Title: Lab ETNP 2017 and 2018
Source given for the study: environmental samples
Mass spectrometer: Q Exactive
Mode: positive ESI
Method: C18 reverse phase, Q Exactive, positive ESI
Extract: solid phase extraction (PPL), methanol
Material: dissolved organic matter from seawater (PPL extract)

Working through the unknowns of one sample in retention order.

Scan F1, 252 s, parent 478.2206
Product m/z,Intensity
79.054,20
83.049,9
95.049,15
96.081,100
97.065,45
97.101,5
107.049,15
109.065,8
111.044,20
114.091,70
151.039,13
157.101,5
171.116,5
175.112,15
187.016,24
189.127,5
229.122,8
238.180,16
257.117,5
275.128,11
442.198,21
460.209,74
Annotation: Neutral losses: H2O to 460.209, 2 H2O to 442.198. Formula candidates: C21H37NO9P+ (100% of fragment height); C26H33NNaO6+ (100% of fragment height). The first would be C21H36NO9P as [M+H]+. If C21H37NO9P+: fragments: 460.209 C21H35NO8P+, 442.198 C21H33NO7P+, 257.117 C16H17O3+, 238.180 C14H24NO2+, 229.122 C15H17O2+, 189.127 C13H17O+, 187.016 C7H8O4P+, 175.112 C12H15O+, 171.116 C13H15+, 157.101 C12H13+, 151.039 C8H7O3+, 114.091 C6H12NO+, 111.044 C6H7O2+, 109.065 C7H9O+, 107.049 C7H7O+, 97.101 C7H13+, 97.065 C6H9O+, 96.081 C6H10N+, 95.049 C6H7O+, 83.049 C5H7O+, 79.054 C6H7+.

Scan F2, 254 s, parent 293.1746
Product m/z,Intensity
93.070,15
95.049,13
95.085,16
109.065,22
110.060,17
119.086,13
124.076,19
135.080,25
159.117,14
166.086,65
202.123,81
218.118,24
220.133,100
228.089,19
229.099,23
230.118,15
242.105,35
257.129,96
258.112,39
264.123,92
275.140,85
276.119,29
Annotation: Ion formula probably C17H25O4+. Another ion of the same compound would help confirm this. Much of the strong signal is not assigned to this ion.

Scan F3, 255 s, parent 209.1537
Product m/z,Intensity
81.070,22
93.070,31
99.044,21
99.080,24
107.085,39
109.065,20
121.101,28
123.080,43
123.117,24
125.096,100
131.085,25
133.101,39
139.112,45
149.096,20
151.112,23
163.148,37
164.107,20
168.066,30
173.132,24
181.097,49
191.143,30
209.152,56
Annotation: Likely formula C13H20O2 ([M+H]+, ion C13H21O2+). (p = 0.73).
Peaks: 81.070 = C6H9+ | 93.070 = C7H9+ | 99.044 = C5H7O2+ | 99.080 = C6H11O+ | 107.085 = C8H11+ | 109.065 = C7H9O+ | 123.080 = C8H11O+ (loss of C5H10O) | 123.117 = C9H15+ (loss of C4H6O2) | 125.096 = C8H13O+ (loss of C5H8O) | 131.085 = C10H11+ (loss of C3H10O2) | 139.112 = C9H15O+ (loss of C4H6O) | 149.096 = C10H13O+ (loss of C3H8O) | 151.112 = C10H15O+ (loss of C3H6O) | 163.148 = C12H19+ (loss of CH2O2) | 173.132 = C13H17+ (loss of 2 H2O) | 191.143 = C13H19O+ (loss of H2O) | 209.152 = precursor
Chance of each structure for C13H20O2 [M+H]+: CC(=O)C=CC12OC1(C)CCCC2(C)C, p=21% | 3,5,5-trimethyl-4-(3-oxobutyl)cyclohex-2-en-1-one, CC(=O)CCC1C(C)=CC(=O)CC1(C)C, p=9% | something else, p=70%

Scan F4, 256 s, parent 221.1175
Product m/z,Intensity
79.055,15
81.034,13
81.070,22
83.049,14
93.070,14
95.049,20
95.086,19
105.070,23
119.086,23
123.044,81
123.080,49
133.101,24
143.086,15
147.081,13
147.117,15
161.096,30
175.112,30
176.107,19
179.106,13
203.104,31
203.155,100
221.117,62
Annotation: Likely formula C13H16O3 ([M+H]+, ion C13H17O3+). (p = 0.71).
Peaks: 79.055 = C6H7+ | 81.034 = C5H5O+ | 81.070 = C6H9+ | 83.049 = C5H7O+ | 93.070 = C7H9+ | 95.049 = C6H7O+ | 95.086 = C7H11+ | 105.070 = C8H9+ | 119.086 = C9H11+ | 123.044 = C7H7O2+ (loss of C6H10O) | 123.080 = C8H11O+ (loss of C5H6O2) | 143.086 = C11H11+ (loss of C2H6O3) | 147.081 = C10H11O+ (loss of C3H6O2) | 147.117 = C11H15+ (loss of C2H2O3) | 161.096 = C11H13O+ (loss of C2H4O2) | 175.112 = C12H15O+ (loss of CH2O2) | 179.106 = C11H15O2+ (loss of C2H2O) | 221.117 = precursor
Chance of each structure for C13H16O3 [M+H]+: CC(=O)C=CC12OC1(C)C=CC(=O)C2(C)C, p=15% | something else, p=85%

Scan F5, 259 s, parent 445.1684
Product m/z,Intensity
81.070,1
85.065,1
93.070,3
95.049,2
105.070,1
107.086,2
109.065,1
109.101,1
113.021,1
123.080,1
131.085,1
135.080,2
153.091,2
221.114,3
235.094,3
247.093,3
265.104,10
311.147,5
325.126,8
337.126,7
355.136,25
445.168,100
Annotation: Neutral losses: C6H12O6 to 265.104. Low-mass fragments fit 135.080 C9H11O+, 107.086 C8H11+, 95.049 C6H7O+, 93.070 C7H9+. Formula candidates: C18H30NaO11+ (100% of fragment height).

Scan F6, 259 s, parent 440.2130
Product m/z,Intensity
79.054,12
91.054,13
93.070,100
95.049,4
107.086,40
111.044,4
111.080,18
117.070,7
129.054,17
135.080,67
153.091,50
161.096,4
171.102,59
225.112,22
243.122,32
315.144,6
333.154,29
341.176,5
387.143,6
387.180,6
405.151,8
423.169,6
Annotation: Ion formula probably C18H34NO11+. (p = 0.58).
Peaks: 79.054 = C6H7+ | 91.054 = C7H7+ | 93.070 = C7H9+ | 107.086 = C8H11+ | 111.044 = C6H7O2+ | 111.080 = C7H11O+ | 117.070 = C9H9+ | 129.054 = C6H9O3+ | 135.080 = C9H11O+ | 153.091 = C9H13O2+ | 161.096 = C11H13O+ | 171.102 = C9H15O3+ | 225.112 = C12H17O4+ | 243.122 = C12H19O5+ | 315.144 = C15H23O7+ | 333.154 = C15H25O8+

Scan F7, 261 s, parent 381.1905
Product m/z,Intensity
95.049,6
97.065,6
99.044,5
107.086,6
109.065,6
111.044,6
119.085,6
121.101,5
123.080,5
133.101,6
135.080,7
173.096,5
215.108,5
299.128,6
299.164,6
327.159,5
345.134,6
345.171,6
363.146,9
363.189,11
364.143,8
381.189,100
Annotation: Neutral losses: 3 H2O to 327.159. Low-mass fragments fit 135.080 C9H11O+, 123.080 C8H11O+, 119.085 C9H11+, 111.044 C6H7O2+, 109.065 C7H9O+, 107.086 C8H11+, 99.044 C5H7O2+, 97.065 C6H9O+, 95.049 C6H7O+.

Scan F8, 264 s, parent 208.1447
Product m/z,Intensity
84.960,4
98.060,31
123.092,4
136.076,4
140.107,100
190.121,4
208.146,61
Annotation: Formula candidates: C11H18N3O+ (70% of fragment height). The first would be C11H17N3O as [M+H]+. If C11H18N3O+: assigned ions: 140.107 C8H14NO+, 98.060 C5H8NO+.

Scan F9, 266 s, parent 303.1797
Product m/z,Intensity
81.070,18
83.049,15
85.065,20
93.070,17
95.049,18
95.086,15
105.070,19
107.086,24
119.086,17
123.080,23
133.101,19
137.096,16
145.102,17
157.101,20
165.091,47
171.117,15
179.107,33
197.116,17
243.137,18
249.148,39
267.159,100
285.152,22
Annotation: Ion formula probably C15H27O6+. (p = 0.57).
Peaks: 81.070 = C6H9+ | 83.049 = C5H7O+ | 85.065 = C5H9O+ | 93.070 = C7H9+ | 95.049 = C6H7O+ | 95.086 = C7H11+ | 105.070 = C8H9+ | 107.086 = C8H11+ | 119.086 = C9H11+ | 123.080 = C8H11O+ | 137.096 = C9H13O+ | 157.101 = C12H13+ | 165.091 = C10H13O2+ | 171.117 = C13H15+ | 197.116 = C11H17O3+ | 249.148 = C15H21O3+ (loss of 3 H2O) | 267.159 = C15H23O4+ (loss of 2 H2O)

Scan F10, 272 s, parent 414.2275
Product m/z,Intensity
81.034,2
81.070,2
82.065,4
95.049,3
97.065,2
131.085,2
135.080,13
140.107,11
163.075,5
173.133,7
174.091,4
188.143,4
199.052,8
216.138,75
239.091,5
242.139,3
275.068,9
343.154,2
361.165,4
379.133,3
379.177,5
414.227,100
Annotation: Ion formula probably C24H32NO5+. (p = 0.83).
Peaks: 82.065 = C5H8N+ | 135.080 = C9H11O+ | 140.107 = C8H14NO+ | 163.075 = C10H11O2+ | 173.133 = C13H17+ | 174.091 = C11H12NO+ | 188.143 = C13H18N+ | 216.138 = C14H18NO+ | 239.091 = C12H15O5+ | 242.139 = C12H20NO4+ | 414.227 = precursor

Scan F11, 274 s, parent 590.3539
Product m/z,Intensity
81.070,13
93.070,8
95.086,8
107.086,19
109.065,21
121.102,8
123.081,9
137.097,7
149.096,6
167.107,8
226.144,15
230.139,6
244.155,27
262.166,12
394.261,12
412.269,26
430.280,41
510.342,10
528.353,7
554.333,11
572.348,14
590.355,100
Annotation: Ion formula probably C29H52NO11+. (p = 0.82).
Peaks: 81.070 = C6H9+ | 93.070 = C7H9+ | 95.086 = C7H11+ | 107.086 = C8H11+ | 109.065 = C7H9O+ | 123.081 = C8H11O+ | 137.097 = C9H13O+ | 149.096 = C10H13O+ | 167.107 = C10H15O2+ | 226.144 = C12H20NO3+ | 230.139 = C11H20NO4+ | 244.155 = C12H22NO4+ | 262.166 = C12H24NO5+ | 412.269 = C22H38NO6+ | 430.280 = C22H40NO7+ | 510.342 = C28H48NO7+ (loss of CH4O4) | 528.353 = C28H50NO8+ (loss of CH2O3) | 554.333 = C29H48NO9+ (loss of 2 H2O) | 590.355 = precursor

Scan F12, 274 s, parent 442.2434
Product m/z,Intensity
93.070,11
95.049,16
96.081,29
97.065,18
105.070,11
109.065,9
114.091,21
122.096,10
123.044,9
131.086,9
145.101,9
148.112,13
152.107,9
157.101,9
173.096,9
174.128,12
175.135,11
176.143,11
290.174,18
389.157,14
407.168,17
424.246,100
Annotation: Low-mass fragments fit 174.128 C12H16N+, 157.101 C12H13+, 152.107 C9H14NO+, 148.112 C10H14N+, 131.086 C10H11+, 123.044 C7H7O2+, 122.096 C8H12N+, 114.091 C6H12NO+, 109.065 C7H9O+, 105.070 C8H9+, 97.065 C6H9O+, 96.081 C6H10N+, 95.049 C6H7O+, 93.070 C7H9+.

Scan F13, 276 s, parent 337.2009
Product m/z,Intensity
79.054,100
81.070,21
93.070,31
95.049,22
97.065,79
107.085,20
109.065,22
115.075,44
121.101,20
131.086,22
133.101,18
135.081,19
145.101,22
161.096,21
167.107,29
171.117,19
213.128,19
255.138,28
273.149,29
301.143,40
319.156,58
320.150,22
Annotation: Ion formula probably C19H29O5+. (p = 0.82).
Peaks: 79.054 = C6H7+ | 81.070 = C6H9+ | 93.070 = C7H9+ | 95.049 = C6H7O+ | 97.065 = C6H9O+ | 107.085 = C8H11+ | 109.065 = C7H9O+ | 115.075 = C6H11O2+ | 131.086 = C10H11+ | 135.081 = C9H11O+ | 161.096 = C11H13O+ | 167.107 = C10H15O2+ | 171.117 = C13H15+ | 255.138 = C17H19O2+ (loss of C2H10O3) | 273.149 = C17H21O3+ (loss of C2H8O2)

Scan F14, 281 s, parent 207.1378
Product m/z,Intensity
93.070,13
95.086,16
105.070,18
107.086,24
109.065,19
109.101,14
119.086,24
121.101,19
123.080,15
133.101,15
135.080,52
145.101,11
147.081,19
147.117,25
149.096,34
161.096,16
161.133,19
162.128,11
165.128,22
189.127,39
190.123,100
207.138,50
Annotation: Composition C13H19O2+; not identified further. (p = 1.00).
Peaks: 93.070 = C7H9+ | 95.086 = C7H11+ | 105.070 = C8H9+ | 107.086 = C8H11+ | 109.065 = C7H9O+ (loss of C6H10O) | 109.101 = C8H13+ (loss of C5H6O2) | 119.086 = C9H11+ (loss of C4H8O2) | 123.080 = C8H11O+ (loss of C5H8O) | 135.080 = C9H11O+ (loss of C4H8O) | 147.081 = C10H11O+ (loss of C3H8O) | 147.117 = C11H15+ (loss of C2H4O2) | 149.096 = C10H13O+ (loss of C3H6O) | 161.096 = C11H13O+ (loss of C2H6O) | 161.133 = C12H17+ (loss of CH2O2) | 165.128 = C11H17O+ (loss of C2H2O) | 189.127 = C13H17O+ (loss of H2O) | 207.138 = precursor

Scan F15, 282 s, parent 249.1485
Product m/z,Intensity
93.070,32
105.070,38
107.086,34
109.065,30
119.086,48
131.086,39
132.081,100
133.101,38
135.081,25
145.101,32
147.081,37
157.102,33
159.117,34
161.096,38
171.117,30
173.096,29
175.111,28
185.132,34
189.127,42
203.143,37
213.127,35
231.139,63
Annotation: Likely formula C15H20O3 ([M+H]+, ion C15H21O3+). (p = 0.95).
Peaks: 93.070 = C7H9+ | 105.070 = C8H9+ | 107.086 = C8H11+ | 109.065 = C7H9O+ | 119.086 = C9H11+ | 131.086 = C10H11+ | 135.081 = C9H11O+ | 147.081 = C10H11O+ | 157.102 = C12H13+ (loss of C3H8O3) | 161.096 = C11H13O+ (loss of C4H8O2) | 171.117 = C13H15+ (loss of C2H6O3) | 173.096 = C12H13O+ (loss of C3H8O2) | 175.111 = C12H15O+ (loss of C3H6O2) | 185.132 = C14H17+ (loss of CH2O2 + H2O) | 189.127 = C13H17O+ (loss of C2H4O2) | 203.143 = C14H19O+ (loss of CH2O2) | 213.127 = C15H17O+ (loss of 2 H2O)

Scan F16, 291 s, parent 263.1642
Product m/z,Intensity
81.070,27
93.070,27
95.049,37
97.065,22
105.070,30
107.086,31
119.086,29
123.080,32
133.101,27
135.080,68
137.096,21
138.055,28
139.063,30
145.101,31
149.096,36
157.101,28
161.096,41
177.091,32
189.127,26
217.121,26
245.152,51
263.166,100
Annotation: Low-mass fragments fit 157.101 C12H13+, 149.096 C10H13O+, 137.096 C9H13O+, 135.080 C9H11O+, 123.080 C8H11O+, 119.086 C9H11+, 107.086 C8H11+, 105.070 C8H9+, 97.065 C6H9O+, 95.049 C6H7O+, 93.070 C7H9+, 81.070 C6H9+.

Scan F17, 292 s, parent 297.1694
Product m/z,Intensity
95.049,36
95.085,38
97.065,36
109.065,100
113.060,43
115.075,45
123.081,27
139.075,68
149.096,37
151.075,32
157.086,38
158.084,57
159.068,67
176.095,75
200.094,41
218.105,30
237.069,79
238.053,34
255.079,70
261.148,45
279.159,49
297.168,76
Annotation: Neutral losses: H2O to 279.159, 2 H2O to 261.148. Low-mass fragments fit 157.086 C8H13O3+, 149.096 C10H13O+, 123.081 C8H11O+, 115.075 C6H11O2+, 113.060 C6H9O2+, 109.065 C7H9O+, 97.065 C6H9O+, 95.085 C7H11+, 95.049 C6H7O+.

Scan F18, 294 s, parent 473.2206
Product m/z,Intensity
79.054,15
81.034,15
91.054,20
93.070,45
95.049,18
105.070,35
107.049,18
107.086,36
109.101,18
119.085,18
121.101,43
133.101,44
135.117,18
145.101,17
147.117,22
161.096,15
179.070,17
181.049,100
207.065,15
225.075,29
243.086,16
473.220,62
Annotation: Formula candidates: C23H37O8S+ (100% of fragment height). If C23H37O8S+: assigned ions: 243.086 C11H15O6+, 225.075 C11H13O5+, 207.065 C11H11O4+, 181.049 C9H9O4+, 179.070 C10H11O3+, 161.096 C11H13O+, 147.117 C11H15+, 135.117 C10H15+, 119.085 C9H11+, 109.101 C8H13+, 107.086 C8H11+, 107.049 C7H7O+, 105.070 C8H9+, 95.049 C6H7O+, 93.070 C7H9+, 91.054 C7H7+, 81.034 C5H5O+, 79.054 C6H7+.

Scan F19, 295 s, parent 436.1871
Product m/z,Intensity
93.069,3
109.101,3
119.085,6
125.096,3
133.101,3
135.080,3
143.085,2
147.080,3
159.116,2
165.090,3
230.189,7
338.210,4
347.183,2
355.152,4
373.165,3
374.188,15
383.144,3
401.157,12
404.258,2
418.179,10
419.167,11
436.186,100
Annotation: Neutral losses: H3PO4 to 338.210. Low-mass fragments fit 143.085 C11H11+, 119.085 C9H11+, 109.101 C8H13+, 93.069 C7H9+.

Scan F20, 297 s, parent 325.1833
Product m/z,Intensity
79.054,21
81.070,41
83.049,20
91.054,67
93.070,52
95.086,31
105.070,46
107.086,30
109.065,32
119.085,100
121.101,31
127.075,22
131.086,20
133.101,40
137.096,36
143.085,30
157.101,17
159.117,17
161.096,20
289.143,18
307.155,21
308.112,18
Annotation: Formula candidates: C18H29O3S+ (89% of fragment height). If C18H29O3S+: assigned ions: 161.096 C11H13O+, 157.101 C12H13+, 143.085 C11H11+, 137.096 C9H13O+, 131.086 C10H11+, 127.075 C7H11O2+, 119.085 C9H11+, 109.065 C7H9O+, 107.086 C8H11+, 105.070 C8H9+, 95.086 C7H11+, 93.070 C7H9+, 91.054 C7H7+, 83.049 C5H7O+, 81.070 C6H9+, 79.054 C6H7+.

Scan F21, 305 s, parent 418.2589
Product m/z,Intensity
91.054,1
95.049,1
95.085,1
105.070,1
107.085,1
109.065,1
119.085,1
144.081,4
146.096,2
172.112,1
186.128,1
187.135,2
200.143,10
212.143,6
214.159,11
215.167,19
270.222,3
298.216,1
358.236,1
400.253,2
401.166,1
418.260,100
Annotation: Likely formula C24H35NO5 ([M+H]+, ion C24H36NO5+). (p = 0.76).
Peaks: 91.054 = C7H7+ | 95.049 = C6H7O+ | 95.085 = C7H11+ | 105.070 = C8H9+ | 107.085 = C8H11+ | 109.065 = C7H9O+ | 119.085 = C9H11+ | 144.081 = C10H10N+ | 146.096 = C10H12N+ | 172.112 = C12H14N+ | 186.128 = C13H16N+ | 200.143 = C14H18N+ | 212.143 = C15H18N+ | 214.159 = C15H20N+ | 215.167 = C15H21N+• | 270.222 = C19H28N+ | 298.216 = C20H28NO+ | 358.236 = C22H32NO3+ (loss of C2H4O2) | 418.260 = precursor

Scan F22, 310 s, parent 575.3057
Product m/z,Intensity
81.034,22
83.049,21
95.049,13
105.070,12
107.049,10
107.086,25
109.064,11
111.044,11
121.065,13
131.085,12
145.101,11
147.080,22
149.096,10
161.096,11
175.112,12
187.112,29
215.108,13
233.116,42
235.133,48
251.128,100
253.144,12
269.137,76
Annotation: Ion formula probably C28H47O12+. (p = 0.59).
Peaks: 81.034 = C5H5O+ | 83.049 = C5H7O+ | 95.049 = C6H7O+ | 105.070 = C8H9+ | 107.049 = C7H7O+ | 107.086 = C8H11+ | 109.064 = C7H9O+ | 111.044 = C6H7O2+ | 121.065 = C8H9O+ | 131.085 = C10H11+ | 147.080 = C10H11O+ | 149.096 = C10H13O+ | 161.096 = C11H13O+ | 175.112 = C12H15O+ | 187.112 = C13H15O+ | 235.133 = C14H19O3+ | 251.128 = C14H19O4+ | 253.144 = C14H21O4+ | 269.137 = C14H21O5+
